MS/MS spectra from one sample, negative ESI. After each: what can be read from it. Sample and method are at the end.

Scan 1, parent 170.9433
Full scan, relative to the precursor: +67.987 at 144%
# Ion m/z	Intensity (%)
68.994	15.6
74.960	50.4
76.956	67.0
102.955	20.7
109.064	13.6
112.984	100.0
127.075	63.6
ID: Likely inorganic or metal-containing ion. RT 37.7 min. Energy setting: 21.5.

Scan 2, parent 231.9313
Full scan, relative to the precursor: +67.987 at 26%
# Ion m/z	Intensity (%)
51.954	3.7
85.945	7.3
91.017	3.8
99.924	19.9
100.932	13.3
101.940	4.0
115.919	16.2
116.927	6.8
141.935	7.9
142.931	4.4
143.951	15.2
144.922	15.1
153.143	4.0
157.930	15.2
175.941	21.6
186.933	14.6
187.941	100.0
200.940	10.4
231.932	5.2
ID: Likely inorganic or metal-containing ion. RT 37.7 min. Energy setting: 21.5.

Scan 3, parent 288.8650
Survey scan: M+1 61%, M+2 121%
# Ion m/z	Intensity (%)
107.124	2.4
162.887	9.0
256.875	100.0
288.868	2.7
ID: Likely inorganic or metal-containing ion. A better scan would help confirm this. RT 37.7 min. Energy setting: 21.5.

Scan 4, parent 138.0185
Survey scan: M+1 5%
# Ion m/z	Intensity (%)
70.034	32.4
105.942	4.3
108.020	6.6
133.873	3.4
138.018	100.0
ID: Likely inorganic or metal-containing ion. A better scan would help confirm this. RT 37.7 min. Energy setting: 21.5.

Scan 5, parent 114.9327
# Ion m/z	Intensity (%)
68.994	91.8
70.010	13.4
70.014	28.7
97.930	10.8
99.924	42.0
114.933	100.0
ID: Likely inorganic or metal-containing ion. A better scan would help confirm this. The spectrum may be mixed. RT 37.7 min. Energy setting: 21.5.

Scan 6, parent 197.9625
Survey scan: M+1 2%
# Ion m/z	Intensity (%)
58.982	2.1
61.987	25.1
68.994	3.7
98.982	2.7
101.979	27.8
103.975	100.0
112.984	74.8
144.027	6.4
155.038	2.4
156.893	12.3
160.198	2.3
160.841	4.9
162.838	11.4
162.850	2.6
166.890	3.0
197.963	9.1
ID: Likely inorganic or metal-containing ion. RT 37.7 min. Energy setting: 21.5.

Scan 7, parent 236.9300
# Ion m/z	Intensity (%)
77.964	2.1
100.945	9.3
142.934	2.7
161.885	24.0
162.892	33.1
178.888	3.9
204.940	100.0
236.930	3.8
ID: Likely inorganic or metal-containing ion. RT 37.7 min. Energy setting: 21.5.

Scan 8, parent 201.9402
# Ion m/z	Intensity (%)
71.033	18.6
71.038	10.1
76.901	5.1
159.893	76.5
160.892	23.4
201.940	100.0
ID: Likely inorganic or metal-containing ion. RT 37.7 min. Energy setting: 21.5.

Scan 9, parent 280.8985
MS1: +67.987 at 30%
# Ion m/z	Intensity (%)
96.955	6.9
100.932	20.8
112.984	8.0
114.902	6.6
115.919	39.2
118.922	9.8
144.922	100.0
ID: Likely inorganic or metal-containing ion. RT 37.7 min. Energy setting: 21.5.

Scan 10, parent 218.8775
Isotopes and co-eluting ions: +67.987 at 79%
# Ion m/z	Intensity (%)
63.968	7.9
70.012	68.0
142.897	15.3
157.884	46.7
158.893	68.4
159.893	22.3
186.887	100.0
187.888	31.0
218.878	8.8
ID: Likely inorganic or metal-containing ion. RT 37.7 min. Energy setting: 21.5.

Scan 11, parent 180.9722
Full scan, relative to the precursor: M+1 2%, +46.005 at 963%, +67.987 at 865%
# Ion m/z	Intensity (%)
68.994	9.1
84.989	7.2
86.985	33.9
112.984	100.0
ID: Likely inorganic or metal-containing ion. RT 37.7 min. Energy setting: 21.5.

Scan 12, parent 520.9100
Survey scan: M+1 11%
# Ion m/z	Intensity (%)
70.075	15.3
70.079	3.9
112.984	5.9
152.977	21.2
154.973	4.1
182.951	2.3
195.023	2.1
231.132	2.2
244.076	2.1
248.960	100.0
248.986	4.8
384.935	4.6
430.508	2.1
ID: Likely inorganic or metal-containing ion. RT 37.7 min. Energy setting: 21.5.

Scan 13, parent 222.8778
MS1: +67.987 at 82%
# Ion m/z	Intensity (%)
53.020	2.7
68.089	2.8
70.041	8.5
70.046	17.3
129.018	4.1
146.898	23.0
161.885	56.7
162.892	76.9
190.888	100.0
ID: Likely inorganic or metal-containing ion. RT 37.7 min. Energy setting: 21.5.

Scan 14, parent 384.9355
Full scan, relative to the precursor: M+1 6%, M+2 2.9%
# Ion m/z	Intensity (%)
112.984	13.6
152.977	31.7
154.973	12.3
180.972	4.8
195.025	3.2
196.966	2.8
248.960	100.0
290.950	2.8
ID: Likely inorganic or metal-containing ion. RT 37.7 min. Energy setting: 21.5.

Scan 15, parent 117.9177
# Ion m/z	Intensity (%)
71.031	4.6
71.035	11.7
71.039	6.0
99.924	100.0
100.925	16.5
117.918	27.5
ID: Likely inorganic or metal-containing ion. The spectrum may be mixed. RT 37.7 min. Energy setting: 21.5.

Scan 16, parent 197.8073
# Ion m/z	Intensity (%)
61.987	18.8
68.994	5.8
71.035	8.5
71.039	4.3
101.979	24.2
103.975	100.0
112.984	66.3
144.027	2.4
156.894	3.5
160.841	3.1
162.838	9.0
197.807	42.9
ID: Likely inorganic or metal-containing ion. The spectrum may be mixed. RT 37.7 min. Energy setting: 21.5.

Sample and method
Organism: Solanum lycopersicum
Acquired on: Thermo Q Exactive Plus Orbitrap
Strain: Moneymaker
Extract: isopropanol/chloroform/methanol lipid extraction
Treatment: control (no waterlogging)
Material: roots
Method: C30 reversed phase, negative mode
Sample: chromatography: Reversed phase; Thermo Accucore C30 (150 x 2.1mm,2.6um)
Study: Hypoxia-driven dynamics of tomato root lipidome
